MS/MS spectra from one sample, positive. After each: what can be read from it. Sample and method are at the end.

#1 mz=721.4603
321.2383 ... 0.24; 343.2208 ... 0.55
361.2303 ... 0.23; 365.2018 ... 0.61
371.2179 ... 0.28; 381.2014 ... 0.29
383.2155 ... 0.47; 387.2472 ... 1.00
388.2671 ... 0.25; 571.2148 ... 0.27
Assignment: Unknown. tR 6.4 min.

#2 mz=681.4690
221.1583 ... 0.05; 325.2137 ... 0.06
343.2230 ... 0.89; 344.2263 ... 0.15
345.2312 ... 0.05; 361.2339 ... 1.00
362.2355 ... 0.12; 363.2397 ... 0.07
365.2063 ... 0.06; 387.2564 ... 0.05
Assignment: Ion formula probably C40H66NaO7+. Another ion of the same compound would help confirm this. Confidence 0.62. tR 6.4 min.
Fragment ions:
  365.2063 = C22H30NaO3+
  361.2339 = C20H34NaO4+
  343.2230 = C20H32NaO3+

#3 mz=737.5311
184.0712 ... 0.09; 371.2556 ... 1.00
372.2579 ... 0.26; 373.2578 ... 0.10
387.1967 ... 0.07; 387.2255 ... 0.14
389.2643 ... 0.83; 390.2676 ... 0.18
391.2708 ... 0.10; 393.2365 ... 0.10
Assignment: Tentative formulas, best first: C41H73N2O9+ (score 0.08, explains 89%). tR 7.0 min.

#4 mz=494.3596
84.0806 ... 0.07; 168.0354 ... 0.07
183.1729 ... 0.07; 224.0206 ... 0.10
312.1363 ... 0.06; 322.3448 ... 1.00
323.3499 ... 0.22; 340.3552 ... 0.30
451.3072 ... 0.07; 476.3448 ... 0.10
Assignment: Likely the lipid LPE O-20:1 (C25H52NO6P, [M+H]+). Confidence 0.74. tR 7.7 min.
Fragment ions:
  340.3552 = C22H46NO+
  322.3448 = C22H44N+
  183.1729 = C12H23O+
  84.0806 = C5H10N+

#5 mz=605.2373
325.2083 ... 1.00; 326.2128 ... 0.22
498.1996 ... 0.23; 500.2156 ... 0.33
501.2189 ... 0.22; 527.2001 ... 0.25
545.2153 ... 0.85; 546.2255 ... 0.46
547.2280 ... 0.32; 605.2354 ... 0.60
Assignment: Losses from the precursor: C2H4O2 to 545.2153. tR 7.8 min.

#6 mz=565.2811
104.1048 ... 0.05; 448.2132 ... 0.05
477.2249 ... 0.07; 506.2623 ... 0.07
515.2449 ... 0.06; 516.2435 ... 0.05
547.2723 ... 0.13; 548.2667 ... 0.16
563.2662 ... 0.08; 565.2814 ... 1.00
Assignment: Losses from the precursor: H2O to 547.2723. tR 8.5 min.

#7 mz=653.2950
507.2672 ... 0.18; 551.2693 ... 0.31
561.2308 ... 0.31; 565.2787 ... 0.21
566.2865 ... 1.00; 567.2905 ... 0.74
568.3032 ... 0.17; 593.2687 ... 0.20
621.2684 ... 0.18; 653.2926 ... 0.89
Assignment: Ion formula probably C37H41N4O7+. A better scan would help confirm this. Confidence 0.79. tR 8.7 min.
Chance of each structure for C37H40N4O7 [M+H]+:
  C=Cc1c(C)c2cc3nc(c4c5nc(cc6[nH]c(cc1[nH]2)c(C)c6CC)C(C)=C5C(=O)OC4(OC)C(=O)OC)C(CCC(=O)OC)C3C, p=0.10
  C=Cc1c(C)c2cc3nc(c(C(=O)C(=O)OC)c4[nH]c(cc5nc(cc1[nH]2)C(C)=C5CC)c(C)c4C(=O)OC)C(CCC(=O)OC)C3C, p=0.03
  other, p=0.87
Fragment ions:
  653.2926 = C37H41N4O7+ (precursor)
  621.2684 = C36H37N4O6+
  593.2687 = C36H37N2O6+
  565.2787 = C34H37N4O4+
  551.2693 = C33H35N4O4+

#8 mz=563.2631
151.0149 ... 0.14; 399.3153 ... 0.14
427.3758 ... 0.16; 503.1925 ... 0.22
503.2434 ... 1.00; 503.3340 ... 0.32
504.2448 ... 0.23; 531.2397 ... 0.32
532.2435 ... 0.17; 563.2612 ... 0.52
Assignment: Losses from the precursor: CH4O to 531.2397, C2H4O2 to 503.2434. tR 8.8 min.

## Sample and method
Sample origin: Porites
MS platform: maXis
Study design: Coral (Porites) samples were collected to allow 3D visualization of the coral metabolome.
Sample: material: coral tissue
Project: 3D Coral Metabolomics
Repository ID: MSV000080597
